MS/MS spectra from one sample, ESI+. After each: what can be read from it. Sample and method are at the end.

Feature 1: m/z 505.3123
89.0600[1.8]
111.0445[3.8]
114.0916[42.1] [C6H12NO+]
115.0953[2.6]
129.0547[1.5]
155.0703[28.7]
156.0739[1.7]
158.1175[100.0] [C8H16NO2+]
159.1210[9.8]
173.0808[9.3]
217.1069[2.4]
261.1332[15.2] [C12H21O6+]
262.1354[2.7]
505.3119[40.2] [C24H45N2O9+ (precursor)]
ID: Best ion formula, uncertain: C24H45N2O9+. Retention 73 s.

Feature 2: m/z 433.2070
83.0497[7.0] [C5H7O+]
83.0860[2.2]
101.0602[2.6]
111.0443[15.6] [C6H7O2+]
113.0600[2.2]
114.0916[1.4]
127.0755[4.2] [C7H11O2+]
129.0549[4.6] [C6H9O3+]
137.0595[1.7]
155.0702[100.0]
156.0736[8.8]
173.0809[21.4]
174.0842[2.7]
199.0971[1.6]
217.1071[15.2] [C10H17O5+]
218.1095[2.1]
261.1334[1.8]
345.1534[1.6]
389.1802[7.8] [C18H29O9+ loss of C2H4O]
390.1848[1.8]
433.2067[26.5] [C20H33O10+ (precursor)]
ID: [M+H]+ of C20H32O10; best candidate, uncertain: 1,4,7,14,17,20-hexaoxacyclohexacosane-8,13,21,26-tetrone, O=C1CCCCC(=O)OCCOCCOC(=O)CCCCC(=O)OCCOCCO1. Class: Carboxylic acids and derivatives. Retention 70 s.
Structure candidates for C20H32O10 [M+H]+, most likely first: 1,4,7,14,17,20-hexaoxacyclohexacosane-8,13,21,26-tetrone, O=C1CCCCC(=O)OCCOCCOC(=O)CCCCC(=O)OCCOCCO1 67%; other 33%

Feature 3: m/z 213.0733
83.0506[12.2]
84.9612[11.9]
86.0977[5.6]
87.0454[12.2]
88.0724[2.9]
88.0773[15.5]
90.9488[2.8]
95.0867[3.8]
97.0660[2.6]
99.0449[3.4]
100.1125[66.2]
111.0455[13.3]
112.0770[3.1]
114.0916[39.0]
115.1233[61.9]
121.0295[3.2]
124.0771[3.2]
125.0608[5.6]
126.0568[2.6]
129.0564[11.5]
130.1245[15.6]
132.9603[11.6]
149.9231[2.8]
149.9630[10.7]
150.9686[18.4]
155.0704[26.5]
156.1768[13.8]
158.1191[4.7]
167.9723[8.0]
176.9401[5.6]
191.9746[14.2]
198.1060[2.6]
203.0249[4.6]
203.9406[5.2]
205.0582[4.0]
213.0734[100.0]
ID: Best ion formula, uncertain: C8H14NaO5+. A better scan would help confirm this. Some main peaks are unassigned, so the spectrum may be mixed. Retention 66 s.

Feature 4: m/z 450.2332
111.0453[6.8] [C6H7O2+]
112.1325[2.5]
114.0926[2.9]
155.0701[100.0]
156.0756[6.1]
158.1191[5.6] [C8H16NO2+]
173.0831[12.7]
217.1105[15.3]
327.3668[2.9]
345.1650[3.4]
352.0017[3.7]
389.1870[4.6]
433.2064[65.7] [C20H33O10+ loss of NH3]
434.2181[18.0]
ID: [M+NH4]+ of C20H32O10, probably 1,4,7,14,17,20-hexaoxacyclohexacosane-8,13,21,26-tetrone, O=C1CCCCC(=O)OCCOCCOC(=O)CCCCC(=O)OCCOCCO1. Class: Carboxylic acids and derivatives. Retention 69 s.
Structure candidates for C20H32O10 [M+NH4]+, most likely first: 1,4,7,14,17,20-hexaoxacyclohexacosane-8,13,21,26-tetrone, O=C1CCCCC(=O)OCCOCCOC(=O)CCCCC(=O)OCCOCCO1 72%; other 28%

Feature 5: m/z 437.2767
114.0929[67.2] [C6H12NO+]
115.0965[4.5]
121.0772[4.1] [C7H9N2+]
158.1177[70.0] [C8H16NO2+]
193.0972[100.0] [C10H13N2O2+]
194.1037[13.3] [C7H16NO5+]
196.0867[3.4]
245.1897[14.9] [C17H25O+]
350.8689[4.2]
437.2831[16.8]
ID: Best ion formula, uncertain: C22H37N4O5+. Retention 70 s.

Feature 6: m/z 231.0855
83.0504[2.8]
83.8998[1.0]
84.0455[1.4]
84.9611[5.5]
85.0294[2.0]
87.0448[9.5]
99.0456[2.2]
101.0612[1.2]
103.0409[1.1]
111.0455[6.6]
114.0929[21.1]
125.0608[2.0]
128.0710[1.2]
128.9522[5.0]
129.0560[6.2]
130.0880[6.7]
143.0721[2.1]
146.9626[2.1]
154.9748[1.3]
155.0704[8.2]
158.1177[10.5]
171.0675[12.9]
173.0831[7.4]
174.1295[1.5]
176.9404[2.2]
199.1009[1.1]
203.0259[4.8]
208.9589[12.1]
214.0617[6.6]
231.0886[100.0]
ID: By mass alone: 111.0455 C6H7O2+, 101.0612 C5H9O2+, 99.0456 C5H7O2+, 87.0448 C4H7O2+, 85.0294 C4H5O2+, 84.0455 C4H6NO+. Formula: undetermined. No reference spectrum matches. Retention 70 s.

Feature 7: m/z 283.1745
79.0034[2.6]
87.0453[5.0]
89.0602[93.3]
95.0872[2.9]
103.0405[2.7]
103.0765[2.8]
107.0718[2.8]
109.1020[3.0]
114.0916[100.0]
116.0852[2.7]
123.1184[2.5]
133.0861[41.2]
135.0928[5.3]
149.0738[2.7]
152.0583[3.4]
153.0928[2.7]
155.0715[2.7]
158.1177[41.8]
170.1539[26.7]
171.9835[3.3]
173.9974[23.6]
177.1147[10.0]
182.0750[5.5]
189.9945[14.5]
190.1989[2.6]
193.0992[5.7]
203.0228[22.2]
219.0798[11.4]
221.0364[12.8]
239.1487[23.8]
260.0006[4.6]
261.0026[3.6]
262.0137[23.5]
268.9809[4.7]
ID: Ion formula C12H27O7+; adduct and structure open. Some main peaks are unassigned, so the spectrum may be mixed. Retention 68 s.

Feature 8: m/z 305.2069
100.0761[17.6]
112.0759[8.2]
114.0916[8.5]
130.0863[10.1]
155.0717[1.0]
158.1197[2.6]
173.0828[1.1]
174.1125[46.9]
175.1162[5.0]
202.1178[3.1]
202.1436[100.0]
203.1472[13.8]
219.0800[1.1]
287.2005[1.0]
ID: Formula candidates: C14H29N2O5+ 0.70. The first would be C14H28N2O5 as [M+H]+. If C14H29N2O5+: peaks explained: 202.1436 C10H20NO3+, 174.1125 C8H16NO3+, 130.0863 C6H12NO2+, 114.0916 C6H12NO+, 112.0759 C6H10NO+, 100.0761 C5H10NO+. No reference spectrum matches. Retention 71 s.

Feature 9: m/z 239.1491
76.0771[6.6]
81.0710[2.2]
83.0868[5.2] [C6H11+]
84.9607[4.6]
85.1022[2.2]
87.0456[5.7] [C4H7O2+]
89.0602[100.0] [C4H9O2+]
90.0643[5.4]
95.0871[4.9] [C7H11+]
98.0614[7.2]
103.0399[2.2]
103.0758[19.2] [C5H11O2+]
107.0718[2.4]
109.1024[1.6]
113.1084[1.6]
114.0916[26.5]
123.1179[1.4]
125.0162[3.9]
133.0860[44.9] [C6H13O3+]
140.1452[4.9]
149.0710[13.6]
151.0980[1.5]
158.1175[9.7]
158.1540[28.4]
165.1144[1.5]
177.1151[2.6]
193.1004[6.2]
194.9463[6.1]
195.1240[8.3] [C8H19O5+ loss of C2H4O]
200.9208[2.1]
215.9191[1.4]
217.9626[5.7]
218.9321[2.0]
233.9244[1.6]
236.1070[2.1]
239.1515[7.1] [C10H23O6+ (precursor)]
ID: Ion C10H23O6+, likely [M+H]+ of C10H22O6; structure open. Retention 73 s.
Structure candidates for C10H22O6 [M+H]+, most likely first: pentaethylene glycol, OCCOCCOCCOCCOCCO 43%; other 57%

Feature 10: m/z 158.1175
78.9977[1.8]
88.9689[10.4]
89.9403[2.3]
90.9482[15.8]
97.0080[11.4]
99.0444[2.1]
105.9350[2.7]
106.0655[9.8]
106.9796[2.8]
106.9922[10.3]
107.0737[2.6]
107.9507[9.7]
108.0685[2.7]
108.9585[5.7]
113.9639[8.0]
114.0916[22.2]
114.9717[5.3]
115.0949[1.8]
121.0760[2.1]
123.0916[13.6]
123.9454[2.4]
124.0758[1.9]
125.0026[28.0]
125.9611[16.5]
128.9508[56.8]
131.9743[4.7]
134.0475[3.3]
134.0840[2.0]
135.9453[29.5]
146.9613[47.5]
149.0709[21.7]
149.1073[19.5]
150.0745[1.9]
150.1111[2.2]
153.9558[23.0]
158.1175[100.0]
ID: Best ion formula, uncertain: C8H16NO2+. The call may need more than this one scan. Some main peaks are unassigned, so the spectrum may be mixed. Retention 71 s.

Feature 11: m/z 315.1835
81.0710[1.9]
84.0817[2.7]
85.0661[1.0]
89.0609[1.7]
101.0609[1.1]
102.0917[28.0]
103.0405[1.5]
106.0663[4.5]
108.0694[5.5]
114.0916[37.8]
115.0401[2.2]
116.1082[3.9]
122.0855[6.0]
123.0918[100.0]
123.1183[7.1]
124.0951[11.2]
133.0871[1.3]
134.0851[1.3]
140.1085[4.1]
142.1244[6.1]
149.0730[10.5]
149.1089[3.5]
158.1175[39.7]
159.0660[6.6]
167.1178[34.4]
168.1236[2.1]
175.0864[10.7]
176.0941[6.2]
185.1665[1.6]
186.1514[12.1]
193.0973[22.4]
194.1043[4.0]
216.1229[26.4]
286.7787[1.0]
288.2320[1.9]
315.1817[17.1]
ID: By mass alone: 142.1244 C8H16NO+, 123.1183 C9H15+. Formula: undetermined. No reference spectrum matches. Retention 70 s.

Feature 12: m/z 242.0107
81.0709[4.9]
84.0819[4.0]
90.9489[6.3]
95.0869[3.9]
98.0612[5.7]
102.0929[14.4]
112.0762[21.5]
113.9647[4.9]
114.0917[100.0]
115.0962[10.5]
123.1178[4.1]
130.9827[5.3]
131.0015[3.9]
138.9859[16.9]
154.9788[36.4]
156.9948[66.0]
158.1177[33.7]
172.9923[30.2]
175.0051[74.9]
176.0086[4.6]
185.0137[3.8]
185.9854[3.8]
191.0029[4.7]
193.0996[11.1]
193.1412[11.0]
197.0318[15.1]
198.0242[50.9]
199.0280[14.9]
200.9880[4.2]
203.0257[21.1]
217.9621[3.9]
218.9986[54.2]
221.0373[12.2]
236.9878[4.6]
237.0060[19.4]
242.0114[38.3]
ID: Probably not a sample metabolite as such: iron adduct ion, FeC8H12NO4+. Retention 67 s.

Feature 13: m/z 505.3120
83.0497[1.4]
89.0602[1.4]
111.0443[3.9]
114.0916[39.4] [C6H12NO+]
115.0950[2.6]
127.0754[1.1]
129.0548[1.2]
155.0702[29.4]
156.0737[2.7]
158.1175[100.0] [C8H16NO2+]
159.1210[10.0]
173.0808[9.5]
217.1071[2.5]
261.1331[16.9] [C12H21O6+]
262.1367[2.4]
505.3117[36.5] [C24H45N2O9+ (precursor)]
ID: Best ion formula, uncertain: C24H45N2O9+. Retention 67 s.

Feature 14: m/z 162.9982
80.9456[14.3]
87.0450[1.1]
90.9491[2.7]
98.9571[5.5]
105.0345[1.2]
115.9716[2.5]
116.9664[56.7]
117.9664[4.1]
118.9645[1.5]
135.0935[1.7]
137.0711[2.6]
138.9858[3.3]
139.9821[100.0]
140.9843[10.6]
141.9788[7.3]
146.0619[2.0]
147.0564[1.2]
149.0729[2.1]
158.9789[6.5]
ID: Likely inorganic or metal-containing ion. Retention 71 s.

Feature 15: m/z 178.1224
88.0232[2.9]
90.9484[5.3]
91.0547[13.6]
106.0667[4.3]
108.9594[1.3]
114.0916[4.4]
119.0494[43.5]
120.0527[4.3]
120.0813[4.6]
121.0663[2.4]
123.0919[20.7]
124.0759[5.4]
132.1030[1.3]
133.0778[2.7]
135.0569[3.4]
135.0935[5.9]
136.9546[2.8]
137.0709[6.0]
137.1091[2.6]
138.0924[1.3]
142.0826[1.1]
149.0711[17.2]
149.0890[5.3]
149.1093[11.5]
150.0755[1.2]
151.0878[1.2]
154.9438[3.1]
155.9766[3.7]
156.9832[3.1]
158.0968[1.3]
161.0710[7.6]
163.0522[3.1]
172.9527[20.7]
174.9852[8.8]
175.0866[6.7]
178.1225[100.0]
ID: Ion formula C11H16NO+; adduct and structure open. Retention 69 s.

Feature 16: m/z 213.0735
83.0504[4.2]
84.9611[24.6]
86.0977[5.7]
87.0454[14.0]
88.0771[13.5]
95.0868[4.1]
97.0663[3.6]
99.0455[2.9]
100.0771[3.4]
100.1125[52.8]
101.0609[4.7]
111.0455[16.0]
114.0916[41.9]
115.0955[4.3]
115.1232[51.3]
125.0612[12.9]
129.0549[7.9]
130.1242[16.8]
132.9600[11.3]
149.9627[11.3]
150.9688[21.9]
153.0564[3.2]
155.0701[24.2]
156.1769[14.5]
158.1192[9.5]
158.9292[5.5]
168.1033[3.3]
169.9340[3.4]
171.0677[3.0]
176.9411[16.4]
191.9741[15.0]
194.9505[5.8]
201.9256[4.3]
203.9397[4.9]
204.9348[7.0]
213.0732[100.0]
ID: By mass alone: 99.0455 C5H7O2+, 97.0663 C6H9O+, 87.0454 C4H7O2+. Formula: undetermined. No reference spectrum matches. Retention 73 s.

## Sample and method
Sample origin: Homo sapiens
Instrument: Q Exactive
Preparation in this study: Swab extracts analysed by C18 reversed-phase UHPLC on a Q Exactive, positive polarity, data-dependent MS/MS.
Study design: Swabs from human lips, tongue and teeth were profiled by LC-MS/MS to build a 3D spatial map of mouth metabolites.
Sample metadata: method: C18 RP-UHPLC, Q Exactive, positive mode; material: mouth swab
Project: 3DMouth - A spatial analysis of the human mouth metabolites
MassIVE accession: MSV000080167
